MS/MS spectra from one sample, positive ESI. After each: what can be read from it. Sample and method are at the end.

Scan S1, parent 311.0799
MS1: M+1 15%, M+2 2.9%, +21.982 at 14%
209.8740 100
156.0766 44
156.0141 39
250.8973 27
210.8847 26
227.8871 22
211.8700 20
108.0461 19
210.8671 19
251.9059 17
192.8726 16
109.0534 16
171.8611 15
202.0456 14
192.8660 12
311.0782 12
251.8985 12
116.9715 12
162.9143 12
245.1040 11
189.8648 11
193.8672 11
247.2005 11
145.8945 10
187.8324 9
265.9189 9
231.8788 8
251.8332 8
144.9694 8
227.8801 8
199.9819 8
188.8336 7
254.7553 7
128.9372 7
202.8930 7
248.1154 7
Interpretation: Best ion formula, uncertain: C12H15N4O4S+. Some main peaks are unassigned, so the spectrum may be mixed. RT = 22.3 min Energy setting: 15.

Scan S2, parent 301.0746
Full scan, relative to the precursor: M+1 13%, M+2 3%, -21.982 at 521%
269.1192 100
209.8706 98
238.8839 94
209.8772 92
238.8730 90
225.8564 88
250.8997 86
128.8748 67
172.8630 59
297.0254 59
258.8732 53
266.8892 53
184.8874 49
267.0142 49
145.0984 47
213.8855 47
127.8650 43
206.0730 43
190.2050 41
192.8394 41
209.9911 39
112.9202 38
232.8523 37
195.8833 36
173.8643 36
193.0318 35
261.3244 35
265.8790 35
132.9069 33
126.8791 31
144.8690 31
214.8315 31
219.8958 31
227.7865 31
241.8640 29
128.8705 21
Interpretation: Best ion formula, uncertain: C18H15NaOP+. This ion alone may not settle the call. Some main peaks are unassigned, so the spectrum may be mixed. RT = 22.3 min Energy setting: 15.

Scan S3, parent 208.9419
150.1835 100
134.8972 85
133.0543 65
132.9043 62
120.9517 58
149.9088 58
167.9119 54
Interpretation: Likely inorganic or metal-containing ion. This scan alone may not settle the call. Confidence 0.78. The spectrum may be mixed. RT = 22.4 min Energy setting: 15.

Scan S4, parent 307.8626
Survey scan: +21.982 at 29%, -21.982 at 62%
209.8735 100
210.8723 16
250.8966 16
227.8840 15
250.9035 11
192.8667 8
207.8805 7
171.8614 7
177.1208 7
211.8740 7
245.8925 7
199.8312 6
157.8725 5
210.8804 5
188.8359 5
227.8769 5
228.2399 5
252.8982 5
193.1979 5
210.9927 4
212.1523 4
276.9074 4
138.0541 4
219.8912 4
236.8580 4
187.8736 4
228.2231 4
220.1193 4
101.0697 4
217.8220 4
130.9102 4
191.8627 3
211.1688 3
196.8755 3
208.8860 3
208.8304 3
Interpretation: Likely inorganic or metal-containing ion. This scan alone may not settle the call. Confidence 0.76. RT = 22.5 min Energy setting: 15.

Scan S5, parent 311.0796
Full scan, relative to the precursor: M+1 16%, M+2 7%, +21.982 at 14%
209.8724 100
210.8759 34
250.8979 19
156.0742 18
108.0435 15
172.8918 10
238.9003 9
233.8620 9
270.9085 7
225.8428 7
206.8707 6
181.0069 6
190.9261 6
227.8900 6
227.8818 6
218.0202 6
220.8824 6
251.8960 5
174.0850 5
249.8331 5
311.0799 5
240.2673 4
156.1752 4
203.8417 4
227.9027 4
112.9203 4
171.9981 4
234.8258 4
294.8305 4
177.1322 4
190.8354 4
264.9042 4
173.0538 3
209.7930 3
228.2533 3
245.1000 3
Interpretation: Best ion formula, uncertain: C12H15N4O4S+. This spectrum alone may not be enough to confirm it. Some main peaks are unassigned, so the spectrum may be mixed. RT = 22.7 min Energy setting: 15.

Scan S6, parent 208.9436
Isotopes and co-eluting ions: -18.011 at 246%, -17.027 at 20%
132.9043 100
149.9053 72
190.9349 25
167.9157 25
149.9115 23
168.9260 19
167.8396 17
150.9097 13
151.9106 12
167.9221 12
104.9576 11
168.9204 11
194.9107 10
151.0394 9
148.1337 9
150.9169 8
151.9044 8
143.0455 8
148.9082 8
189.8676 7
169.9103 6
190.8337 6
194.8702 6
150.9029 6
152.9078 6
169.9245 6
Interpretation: Likely inorganic or metal-containing ion. This scan alone may not settle the call. Confidence 0.78. RT = 22.8 min Energy setting: 15.

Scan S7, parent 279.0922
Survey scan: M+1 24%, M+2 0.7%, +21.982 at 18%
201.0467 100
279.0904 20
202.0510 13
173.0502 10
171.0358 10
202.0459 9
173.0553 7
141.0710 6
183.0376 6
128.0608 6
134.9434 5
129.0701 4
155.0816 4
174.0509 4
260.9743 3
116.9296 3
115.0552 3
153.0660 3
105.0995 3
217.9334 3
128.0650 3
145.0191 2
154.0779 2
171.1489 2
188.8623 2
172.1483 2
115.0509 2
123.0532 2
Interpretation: Tentatively Triphenylphosphine oxide, O=P(c1ccccc1)(c1ccccc1)c1ccccc1 (C18H15OP, [M+H]+). Class: Benzene and substituted derivatives. This scan alone may not settle the call. Confidence 0.52. RT = 22.9 min Energy setting: 15.
Chance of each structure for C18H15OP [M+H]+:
- 0.52 Triphenylphosphine oxide, O=P(c1ccccc1)(c1ccccc1)c1ccccc1
- 0.48 not listed
Assigned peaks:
- m/z 279.0904 precursor
- m/z 201.0467 C12H10OP+

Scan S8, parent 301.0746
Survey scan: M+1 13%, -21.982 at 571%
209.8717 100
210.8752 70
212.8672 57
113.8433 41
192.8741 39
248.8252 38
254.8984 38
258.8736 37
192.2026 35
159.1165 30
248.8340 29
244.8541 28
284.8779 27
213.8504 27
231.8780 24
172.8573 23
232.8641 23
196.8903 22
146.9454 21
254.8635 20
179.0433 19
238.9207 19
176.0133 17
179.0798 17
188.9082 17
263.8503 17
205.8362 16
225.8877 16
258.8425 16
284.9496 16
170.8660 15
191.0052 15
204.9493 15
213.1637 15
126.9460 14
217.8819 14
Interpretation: The ion is C18H15NaOP+. This ion alone may not settle the call. Some main peaks are unassigned, so the spectrum may be mixed. RT = 22.9 min Energy setting: 15.

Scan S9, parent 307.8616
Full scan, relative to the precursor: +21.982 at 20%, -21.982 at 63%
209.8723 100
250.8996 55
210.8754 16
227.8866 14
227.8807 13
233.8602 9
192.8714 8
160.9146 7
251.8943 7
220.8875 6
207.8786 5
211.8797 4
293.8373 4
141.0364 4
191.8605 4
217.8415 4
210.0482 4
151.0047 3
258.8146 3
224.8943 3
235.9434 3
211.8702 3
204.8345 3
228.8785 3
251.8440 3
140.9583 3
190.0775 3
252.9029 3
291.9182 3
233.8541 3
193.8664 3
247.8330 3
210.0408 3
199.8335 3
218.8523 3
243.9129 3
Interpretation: Likely inorganic or metal-containing ion. Confidence 0.80. RT = 23.1 min Energy setting: 15.

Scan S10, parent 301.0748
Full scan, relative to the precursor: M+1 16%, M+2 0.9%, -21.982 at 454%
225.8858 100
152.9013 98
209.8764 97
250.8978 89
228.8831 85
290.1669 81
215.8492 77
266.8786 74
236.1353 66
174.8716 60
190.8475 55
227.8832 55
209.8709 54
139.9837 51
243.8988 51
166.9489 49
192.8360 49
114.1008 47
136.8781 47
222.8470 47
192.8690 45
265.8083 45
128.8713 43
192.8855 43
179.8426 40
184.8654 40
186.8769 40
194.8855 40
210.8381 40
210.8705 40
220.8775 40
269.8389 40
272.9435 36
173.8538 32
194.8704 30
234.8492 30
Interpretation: Best ion formula, uncertain: C18H15NaOP+. This ion alone may not settle the call. Some main peaks are unassigned, so the spectrum may be mixed. RT = 23.5 min Energy setting: 15.

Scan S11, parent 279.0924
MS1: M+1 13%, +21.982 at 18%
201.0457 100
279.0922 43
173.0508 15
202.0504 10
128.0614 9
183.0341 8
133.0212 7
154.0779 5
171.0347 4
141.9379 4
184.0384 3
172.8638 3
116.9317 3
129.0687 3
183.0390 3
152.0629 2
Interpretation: Tentatively Triphenylphosphine oxide, O=P(c1ccccc1)(c1ccccc1)c1ccccc1 (C18H15OP, [M+H]+). Class: Benzene and substituted derivatives. This scan alone may not settle the call. Confidence 0.58. RT = 23.9 min Energy setting: 15.
Chance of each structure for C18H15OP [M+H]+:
- 0.58 Triphenylphosphine oxide, O=P(c1ccccc1)(c1ccccc1)c1ccccc1
- 0.42 not listed
Assigned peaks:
- m/z 279.0922 precursor
- m/z 201.0457 C12H10OP+

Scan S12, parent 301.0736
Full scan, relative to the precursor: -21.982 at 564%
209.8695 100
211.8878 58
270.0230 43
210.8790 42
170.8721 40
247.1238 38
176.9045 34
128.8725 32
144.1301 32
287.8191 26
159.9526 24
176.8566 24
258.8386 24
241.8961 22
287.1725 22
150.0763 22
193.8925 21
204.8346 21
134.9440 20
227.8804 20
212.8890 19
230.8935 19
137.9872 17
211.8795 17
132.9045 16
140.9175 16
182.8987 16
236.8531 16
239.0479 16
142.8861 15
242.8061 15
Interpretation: The ion is C18H15NaOP+. This ion alone may not settle the call. Some main peaks are unassigned, so the spectrum may be mixed. RT = 23.9 min Energy setting: 15.

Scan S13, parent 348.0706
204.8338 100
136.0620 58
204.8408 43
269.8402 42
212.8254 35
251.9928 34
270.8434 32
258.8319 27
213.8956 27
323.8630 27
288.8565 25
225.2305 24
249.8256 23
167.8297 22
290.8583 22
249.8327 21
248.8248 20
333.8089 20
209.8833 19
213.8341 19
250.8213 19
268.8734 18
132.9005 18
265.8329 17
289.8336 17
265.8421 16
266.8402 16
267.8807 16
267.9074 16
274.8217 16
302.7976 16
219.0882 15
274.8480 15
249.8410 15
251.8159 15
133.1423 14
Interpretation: Best ion formula, uncertain: C10H15N5O7P+. This scan alone may not settle the call. Some main peaks are unassigned, so the spectrum may be mixed. The spectrum may be mixed. RT = 24.0 min Energy setting: 15.

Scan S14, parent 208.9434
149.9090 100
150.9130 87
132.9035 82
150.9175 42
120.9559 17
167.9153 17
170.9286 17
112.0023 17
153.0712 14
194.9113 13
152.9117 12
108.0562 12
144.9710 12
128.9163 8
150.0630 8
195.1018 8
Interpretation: Likely inorganic or metal-containing ion. Confidence 0.80. The spectrum may be mixed. RT = 24.1 min Energy setting: 15.

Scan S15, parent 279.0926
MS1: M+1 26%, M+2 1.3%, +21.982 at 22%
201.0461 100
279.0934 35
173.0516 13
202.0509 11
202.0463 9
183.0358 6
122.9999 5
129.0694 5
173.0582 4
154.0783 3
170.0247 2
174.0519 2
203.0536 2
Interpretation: Tentatively Triphenylphosphine oxide, O=P(c1ccccc1)(c1ccccc1)c1ccccc1 (C18H15OP, [M+H]+). Confidence 0.69. RT = 24.5 min Energy setting: 15.
Chance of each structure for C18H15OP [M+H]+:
- 0.69 Triphenylphosphine oxide, O=P(c1ccccc1)(c1ccccc1)c1ccccc1
- 0.31 not listed
Assigned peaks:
- m/z 279.0934 precursor
- m/z 201.0461 C12H10OP+
- m/z 122.9999 C6H4OP+

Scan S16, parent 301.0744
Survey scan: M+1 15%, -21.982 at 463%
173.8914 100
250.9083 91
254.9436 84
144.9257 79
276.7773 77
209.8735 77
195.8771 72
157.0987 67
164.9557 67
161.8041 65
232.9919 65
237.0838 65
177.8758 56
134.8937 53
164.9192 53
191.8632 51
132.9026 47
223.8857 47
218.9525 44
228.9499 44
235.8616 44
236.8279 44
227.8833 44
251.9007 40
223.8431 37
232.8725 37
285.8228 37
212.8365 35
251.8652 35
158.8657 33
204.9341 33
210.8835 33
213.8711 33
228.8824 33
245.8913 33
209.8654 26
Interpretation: The ion is C18H15NaOP+. This ion alone may not settle the call. Some main peaks are unassigned, so the spectrum may be mixed. RT = 24.5 min Energy setting: 15.

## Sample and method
Acquired on: Waters SYNAPT G2-S
